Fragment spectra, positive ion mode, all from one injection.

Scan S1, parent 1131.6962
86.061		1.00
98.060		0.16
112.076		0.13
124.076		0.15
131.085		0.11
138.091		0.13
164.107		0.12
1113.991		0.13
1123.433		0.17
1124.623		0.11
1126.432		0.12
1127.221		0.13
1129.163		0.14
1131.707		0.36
Small ions: 164.107 C10H14NO+, 124.076 C7H10NO+, 112.076 C6H10NO+, 98.060 C5H8NO+, 86.061 C4H8NO+. RT = 94 s

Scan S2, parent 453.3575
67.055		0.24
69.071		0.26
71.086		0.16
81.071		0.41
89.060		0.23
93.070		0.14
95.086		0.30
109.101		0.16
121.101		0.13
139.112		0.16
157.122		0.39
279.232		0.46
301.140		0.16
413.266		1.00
Tentative composition C27H49O5+. RT = 316 s.
Peak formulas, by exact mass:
m/z 67.055 C5H7+
m/z 69.071 C5H9+
m/z 71.086 C5H11+
m/z 81.071 C6H9+
m/z 93.070 C7H9+
m/z 95.086 C7H11+
m/z 109.101 C8H13+
m/z 121.101 C9H13+
m/z 139.112 C9H15O+
m/z 157.122 C9H17O2+
m/z 279.232 C18H31O2+

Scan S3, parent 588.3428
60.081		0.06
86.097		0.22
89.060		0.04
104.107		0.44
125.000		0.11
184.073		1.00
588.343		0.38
Small ions: 104.107 C5H14NO+, 86.097 C5H12N+, 60.081 C3H10N+. RT = 188 s

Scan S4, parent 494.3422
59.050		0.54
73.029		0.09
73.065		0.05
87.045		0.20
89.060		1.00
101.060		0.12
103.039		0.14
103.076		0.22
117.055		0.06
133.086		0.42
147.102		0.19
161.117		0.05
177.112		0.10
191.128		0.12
Small ions: 147.102 C7H15O3+, 133.086 C6H13O3+, 117.055 C5H9O3+, 103.076 C5H11O2+, 103.039 C4H7O3+, 101.060 C5H9O2+, 89.060 C4H9O2+, 87.045 C4H7O2+, 73.029 C3H5O2+. RT = 108 s

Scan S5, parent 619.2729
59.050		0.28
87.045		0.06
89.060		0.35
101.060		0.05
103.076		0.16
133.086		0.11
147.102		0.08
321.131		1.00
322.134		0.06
Small ions: 133.086 C6H13O3+, 103.076 C5H11O2+, 101.060 C5H9O2+, 89.060 C4H9O2+, 87.045 C4H7O2+. RT = 113 s

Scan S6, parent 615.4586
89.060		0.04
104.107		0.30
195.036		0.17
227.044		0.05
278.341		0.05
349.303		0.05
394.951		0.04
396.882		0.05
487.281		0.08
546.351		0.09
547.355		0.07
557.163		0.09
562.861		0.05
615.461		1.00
Small ions: 104.107 C5H14NO+, 89.060 C4H9O2+. RT = 312 s

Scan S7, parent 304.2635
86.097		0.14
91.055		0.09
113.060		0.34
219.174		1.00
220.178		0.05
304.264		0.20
Small ions: 91.055 C7H7+, 86.097 C5H12N+. RT = 119 s

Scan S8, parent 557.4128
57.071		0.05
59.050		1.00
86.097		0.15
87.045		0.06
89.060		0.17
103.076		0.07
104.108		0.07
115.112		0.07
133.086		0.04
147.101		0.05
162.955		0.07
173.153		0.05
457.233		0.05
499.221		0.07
Small ions: 115.112 C7H15O+, 104.108 C5H14NO+, 103.076 C5H11O2+, 89.060 C4H9O2+, 87.045 C4H7O2+, 86.097 C5H12N+. RT = 180 s

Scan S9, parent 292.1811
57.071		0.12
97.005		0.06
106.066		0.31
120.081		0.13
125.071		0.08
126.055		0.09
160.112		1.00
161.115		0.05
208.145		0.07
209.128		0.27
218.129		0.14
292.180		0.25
Small ions: 120.081 C8H10N+, 106.066 C7H8N+. RT = 111 s

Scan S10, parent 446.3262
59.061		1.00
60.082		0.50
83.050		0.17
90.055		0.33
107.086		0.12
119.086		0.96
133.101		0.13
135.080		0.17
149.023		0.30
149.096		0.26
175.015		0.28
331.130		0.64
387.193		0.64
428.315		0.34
Composition C27H44NO4+; not identified further. RT = 136 s

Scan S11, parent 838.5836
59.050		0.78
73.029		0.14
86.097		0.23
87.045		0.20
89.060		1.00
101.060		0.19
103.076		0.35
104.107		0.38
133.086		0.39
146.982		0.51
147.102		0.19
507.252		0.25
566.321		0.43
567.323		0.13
Small ions: 147.102 C7H15O3+, 104.107 C5H14NO+, 103.076 C5H11O2+, 101.060 C5H9O2+, 89.060 C4H9O2+, 87.045 C4H7O2+, 86.097 C5H12N+, 73.029 C3H5O2+. RT = 181 s

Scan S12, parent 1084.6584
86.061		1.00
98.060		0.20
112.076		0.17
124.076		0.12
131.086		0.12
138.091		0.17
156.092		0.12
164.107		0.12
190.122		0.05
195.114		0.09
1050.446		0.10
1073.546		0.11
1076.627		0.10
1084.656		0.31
Small ions: 138.091 C8H12NO+, 131.086 C10H11+, 124.076 C7H10NO+, 112.076 C6H10NO+, 98.060 C5H8NO+, 86.061 C4H8NO+. RT = 94 s

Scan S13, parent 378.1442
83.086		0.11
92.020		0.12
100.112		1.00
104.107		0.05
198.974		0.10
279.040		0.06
Small ions: 104.107 C5H14NO+, 100.112 C6H14N+, 83.086 C6H11+. RT = 94 s

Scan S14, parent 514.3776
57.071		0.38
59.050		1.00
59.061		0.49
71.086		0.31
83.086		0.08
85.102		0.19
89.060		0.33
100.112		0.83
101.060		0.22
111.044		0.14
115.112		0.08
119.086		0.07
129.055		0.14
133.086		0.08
Small ions: 119.086 C9H11+, 115.112 C7H15O+, 111.044 C6H7O2+, 101.060 C5H9O2+, 100.112 C6H14N+, 89.060 C4H9O2+, 85.102 C6H13+, 83.086 C6H11+, 71.086 C5H11+. RT = 154 s

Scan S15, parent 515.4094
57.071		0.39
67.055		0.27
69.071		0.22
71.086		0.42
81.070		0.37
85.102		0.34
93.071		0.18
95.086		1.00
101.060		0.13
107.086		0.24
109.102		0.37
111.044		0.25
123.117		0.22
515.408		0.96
Small ions: 123.117 C9H15+, 111.044 C6H7O2+, 109.102 C8H13+, 107.086 C8H11+, 101.060 C5H9O2+, 95.086 C7H11+, 93.071 C7H9+, 85.102 C6H13+, 81.070 C6H9+, 71.086 C5H11+, 69.071 C5H9+, 67.055 C5H7+. RT = 319 s

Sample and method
Organism: Homo sapiens
Mass spectrometer: Q-Exactive MS
Study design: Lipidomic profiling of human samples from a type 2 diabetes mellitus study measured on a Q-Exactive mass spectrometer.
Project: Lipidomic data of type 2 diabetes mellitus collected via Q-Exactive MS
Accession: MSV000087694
